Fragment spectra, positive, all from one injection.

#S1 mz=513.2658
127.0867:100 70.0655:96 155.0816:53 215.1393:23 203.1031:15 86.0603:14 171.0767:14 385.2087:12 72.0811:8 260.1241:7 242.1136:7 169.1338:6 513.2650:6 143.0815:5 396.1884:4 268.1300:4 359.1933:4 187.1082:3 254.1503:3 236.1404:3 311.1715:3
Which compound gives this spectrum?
Ion C22H37N6O8+, likely [M+H]+ of C22H36N6O8; structure open. tR 1.6 min.
Possible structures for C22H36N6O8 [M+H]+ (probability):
  0.15 CC(C)C(NC(=O)C1CCCN1C(=O)CN)C(=O)NCC(=O)N1CCCC1C(=O)NC(CO)C(=O)O
  0.09 CC(NC(=O)C1CC(O)CN1C(=O)CNC(=O)C(NC(=O)C1CCCN1C(=O)CN)C(C)C)C(=O)O (in silico)
  0.76 not listed

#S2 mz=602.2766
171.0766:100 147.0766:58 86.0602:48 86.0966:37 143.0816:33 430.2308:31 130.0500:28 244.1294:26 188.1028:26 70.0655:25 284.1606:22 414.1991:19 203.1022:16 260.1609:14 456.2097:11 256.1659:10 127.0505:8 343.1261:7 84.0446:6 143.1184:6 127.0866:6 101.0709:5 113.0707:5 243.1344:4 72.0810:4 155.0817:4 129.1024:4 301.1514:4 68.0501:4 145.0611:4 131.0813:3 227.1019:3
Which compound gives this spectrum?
By mass alone: 171.0766 C7H11N2O3+, 147.0766 C5H11N2O3+, 86.0602 C4H8NO+. tR 1.6 min.

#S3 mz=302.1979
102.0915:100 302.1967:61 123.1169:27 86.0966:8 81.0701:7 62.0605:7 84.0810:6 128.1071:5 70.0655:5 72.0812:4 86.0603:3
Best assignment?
Tentatively CC1(C)CC(OC(=O)CCC(=O)O)CC(C)(C)N1CCO (C15H27NO5, [M+H]+). tR 1.6 min.
Possible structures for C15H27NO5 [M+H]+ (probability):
  0.54 CC1(C)CC(OC(=O)CCC(=O)O)CC(C)(C)N1CCO
  0.07 CC1(C)CC(O)CC(C)(C)N1CCOC(=O)CCC(=O)O
  0.03 CCON1C(C)(C)CC(OC(=O)CCC(=O)O)CC1(C)C
  0.36 not listed

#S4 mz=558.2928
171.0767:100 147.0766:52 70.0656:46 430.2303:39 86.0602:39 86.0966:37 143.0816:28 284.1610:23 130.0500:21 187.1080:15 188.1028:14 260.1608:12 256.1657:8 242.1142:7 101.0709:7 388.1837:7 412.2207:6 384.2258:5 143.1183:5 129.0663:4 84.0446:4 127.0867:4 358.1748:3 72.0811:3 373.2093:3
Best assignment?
Candidate ion formulas, none certain: C28H40N5O7+ (score 0.11, explains 100%). By mass alone: 171.0767 C7H11N2O3+, 147.0766 C5H11N2O3+, 70.0656 C4H8N+. Possible markers: 70.0656 (proline immonium). tR 1.7 min.

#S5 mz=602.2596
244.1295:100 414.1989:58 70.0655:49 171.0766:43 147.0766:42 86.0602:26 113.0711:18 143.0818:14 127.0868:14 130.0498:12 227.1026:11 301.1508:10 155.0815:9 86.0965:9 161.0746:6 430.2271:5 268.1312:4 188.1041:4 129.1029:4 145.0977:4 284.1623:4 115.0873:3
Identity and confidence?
Ion C24H40N7O9S+, likely [M+H]+ of C24H39N7O9S; structure open. tR 1.7 min.

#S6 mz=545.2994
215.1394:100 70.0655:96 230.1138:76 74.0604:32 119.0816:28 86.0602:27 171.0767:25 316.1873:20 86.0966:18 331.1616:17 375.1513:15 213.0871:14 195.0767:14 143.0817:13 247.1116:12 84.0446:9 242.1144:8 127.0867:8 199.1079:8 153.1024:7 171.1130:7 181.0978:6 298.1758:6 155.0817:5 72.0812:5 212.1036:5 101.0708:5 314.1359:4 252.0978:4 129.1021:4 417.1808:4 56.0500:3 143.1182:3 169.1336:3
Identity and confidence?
By mass alone: 119.0816 C4H11N2O2+, 74.0604 C3H8NO+, 70.0655 C4H8N+. Possible markers: 70.0655 (proline immonium). tR 1.8 min.

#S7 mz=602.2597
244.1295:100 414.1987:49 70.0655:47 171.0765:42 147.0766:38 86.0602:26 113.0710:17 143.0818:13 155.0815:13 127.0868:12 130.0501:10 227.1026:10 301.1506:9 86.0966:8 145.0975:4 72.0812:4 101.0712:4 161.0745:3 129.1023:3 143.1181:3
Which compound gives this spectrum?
Ion C24H40N7O9S+, likely [M+H]+ of C24H39N7O9S; structure open. tR 1.7 min.

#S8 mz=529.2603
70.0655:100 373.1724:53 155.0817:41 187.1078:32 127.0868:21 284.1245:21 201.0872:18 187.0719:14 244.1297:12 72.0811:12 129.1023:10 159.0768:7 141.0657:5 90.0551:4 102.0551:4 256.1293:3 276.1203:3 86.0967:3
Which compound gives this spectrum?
Ion C22H37N6O9+, likely [M+H]+ of C22H36N6O9; structure open. tR 1.8 min.

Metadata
Acquired on: Q Exactive
Preparation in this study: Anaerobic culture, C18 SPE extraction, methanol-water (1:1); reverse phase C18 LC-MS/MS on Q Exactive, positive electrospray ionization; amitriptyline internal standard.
Run details: run type: medium control; treatment: no food extract (control); method: C18 reverse phase, positive mode, Q Exactive; time: 72 h; medium: PSB; extract: C18 SPE, methanol-water (1:1)
Study: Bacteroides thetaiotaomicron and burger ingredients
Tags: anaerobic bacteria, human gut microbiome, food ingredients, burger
